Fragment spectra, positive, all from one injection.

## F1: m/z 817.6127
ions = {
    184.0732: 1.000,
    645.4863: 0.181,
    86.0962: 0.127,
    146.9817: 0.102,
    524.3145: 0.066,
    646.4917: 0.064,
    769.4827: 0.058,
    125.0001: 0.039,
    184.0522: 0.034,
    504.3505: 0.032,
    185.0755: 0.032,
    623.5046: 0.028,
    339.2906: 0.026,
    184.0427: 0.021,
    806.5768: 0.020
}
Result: Tentative composition C45H87NO9P+. What was isolated is the M+1 isotope of that ion. RT = 9.5 min CE 30.

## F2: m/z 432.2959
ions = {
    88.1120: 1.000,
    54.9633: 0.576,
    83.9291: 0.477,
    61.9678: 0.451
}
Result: Tentative composition C22H42NO7+. This scan alone may not settle the call. Some main peaks are unassigned, so the spectrum may be mixed. The spectrum may be mixed. RT = 9.7 min CE 30.

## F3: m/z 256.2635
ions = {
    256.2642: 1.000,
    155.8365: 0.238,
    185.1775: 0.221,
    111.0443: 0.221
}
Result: Tentative composition C16H34NO+. RT = 10.4 min CE 30.

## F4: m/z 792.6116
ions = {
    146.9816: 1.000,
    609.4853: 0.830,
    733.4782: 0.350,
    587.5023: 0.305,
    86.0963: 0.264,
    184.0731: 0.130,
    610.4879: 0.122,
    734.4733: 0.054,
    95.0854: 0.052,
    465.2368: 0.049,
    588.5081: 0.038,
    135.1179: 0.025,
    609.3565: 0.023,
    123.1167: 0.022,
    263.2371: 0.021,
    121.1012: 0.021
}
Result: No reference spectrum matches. No confident formula. Fragments with one fitting formula: 95.0854 C7H11+, 86.0963 C5H12N+. The spectrum may be mixed. RT = 10.7 min CE 30.

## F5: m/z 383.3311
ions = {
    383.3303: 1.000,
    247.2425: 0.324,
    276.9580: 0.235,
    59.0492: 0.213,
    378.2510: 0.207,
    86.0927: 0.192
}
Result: Tentative composition C27H43O+. The spectrum may be mixed. RT = 11.0 min CE 30.

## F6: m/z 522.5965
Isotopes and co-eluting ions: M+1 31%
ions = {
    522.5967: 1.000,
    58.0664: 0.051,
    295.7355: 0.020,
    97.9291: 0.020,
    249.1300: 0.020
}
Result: Tentative composition C36H76N+. RT = 11.2 min CE 30.

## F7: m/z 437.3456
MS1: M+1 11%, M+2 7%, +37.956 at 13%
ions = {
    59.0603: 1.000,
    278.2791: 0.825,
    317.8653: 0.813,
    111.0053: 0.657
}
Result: Tentative composition C26H46NO4+. What was isolated is the M+1 isotope of that ion. RT = 11.7 min CE 30.

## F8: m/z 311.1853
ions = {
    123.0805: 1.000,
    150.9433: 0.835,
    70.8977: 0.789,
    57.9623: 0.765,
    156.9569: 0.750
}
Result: Tentative composition C17H27O5+. Some main peaks are unassigned, so the spectrum may be mixed. The spectrum may be mixed. RT = 11.9 min CE 30.

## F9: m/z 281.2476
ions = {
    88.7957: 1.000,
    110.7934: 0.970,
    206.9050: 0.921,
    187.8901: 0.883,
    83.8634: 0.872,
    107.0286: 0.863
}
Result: Tentative composition C18H33O2+. Some main peaks are unassigned, so the spectrum may be mixed. The spectrum may be mixed. RT = 12.4 min CE 30.

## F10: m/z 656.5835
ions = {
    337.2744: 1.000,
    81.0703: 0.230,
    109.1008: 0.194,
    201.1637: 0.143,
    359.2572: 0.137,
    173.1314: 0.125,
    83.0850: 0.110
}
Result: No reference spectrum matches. No confident formula. Fragments with one fitting formula: 109.1008 C8H13+, 83.0850 C6H11+. The spectrum may be mixed. RT = 12.4 min CE 30.

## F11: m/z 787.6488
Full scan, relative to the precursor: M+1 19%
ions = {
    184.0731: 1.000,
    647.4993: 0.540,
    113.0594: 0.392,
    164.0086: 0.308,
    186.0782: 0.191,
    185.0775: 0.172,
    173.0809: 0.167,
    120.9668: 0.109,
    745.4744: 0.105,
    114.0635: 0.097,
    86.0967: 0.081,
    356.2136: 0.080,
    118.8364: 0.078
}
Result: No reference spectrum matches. No confident formula. Fragments with one fitting formula: 173.0809 C8H13O4+, 113.0594 C6H9O2+, 86.0967 C5H12N+. RT = 12.5 min CE 30.

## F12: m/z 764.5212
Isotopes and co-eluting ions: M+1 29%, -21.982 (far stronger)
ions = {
    184.0732: 1.000,
    185.0754: 0.148,
    164.0088: (0.111, "C2H8NNaO4P+"),
    120.9659: 0.080,
    623.4990: (0.074, "C39H68NaO4+ (loss of C2H8NO4P)"),
    86.0970: (0.046, "C5H12N+"),
    721.4912: 0.038,
    124.9999: 0.037,
    601.5297: 0.037,
    482.7839: 0.034,
    377.2408: 0.031,
    168.9081: 0.029
}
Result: Tentative composition C41H76NNaO8P+. RT = 12.7 min CE 30.

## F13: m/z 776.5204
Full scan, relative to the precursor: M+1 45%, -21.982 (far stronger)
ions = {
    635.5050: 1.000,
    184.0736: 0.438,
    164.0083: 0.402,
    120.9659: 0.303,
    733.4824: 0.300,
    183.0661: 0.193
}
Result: Tentative composition C42H76NNaO8P+. RT = 13.0 min CE 30.

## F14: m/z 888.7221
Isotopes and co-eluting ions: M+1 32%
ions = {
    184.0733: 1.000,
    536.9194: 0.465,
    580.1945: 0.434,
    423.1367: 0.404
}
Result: Tentative composition C50H100N2O8P+. What was isolated is the M+1 isotope of that ion. RT = 13.2 min CE 30.

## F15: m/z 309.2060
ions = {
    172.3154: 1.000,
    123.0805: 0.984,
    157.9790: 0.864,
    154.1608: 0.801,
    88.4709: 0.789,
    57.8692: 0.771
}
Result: Tentative composition C18H29O4+. Some main peaks are unassigned, so the spectrum may be mixed. The spectrum may be mixed. RT = 13.2 min CE 30.

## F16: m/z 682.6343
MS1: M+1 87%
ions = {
    297.2787: (1.000, "C19H37O2+"),
    311.2945: (0.938, "C20H39O2+"),
    682.6318: (0.313, "precursor"),
    283.2639: 0.094,
    312.2966: 0.080,
    143.9195: 0.070,
    474.8002: 0.066,
    567.5434: 0.063,
    633.9808: 0.059
}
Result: Tentative composition C42H84NO5+. RT = 13.6 min CE 30.
Chance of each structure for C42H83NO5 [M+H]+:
- 0.30 CCCCCCCCCCCCCCCCCC(=O)OCCN(CCO)CCOC(=O)CCCCCCCCCCCCCCCCC
- 0.70 none of these

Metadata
Source: Caenorhabditis elegans
Mass spectrometer: Thermo Orbitrap ID-X Tribrid
Sample metadata: material: whole worms (day 1 adults); method: positive mode lipidomics, C18; medium: NGM plates with OP50, 51 mM NaCl; genotype: osm-8(dr170) ptr-23(dr180) double mutant; time: day 1 adult; sample source: C.Elegans tissue
Data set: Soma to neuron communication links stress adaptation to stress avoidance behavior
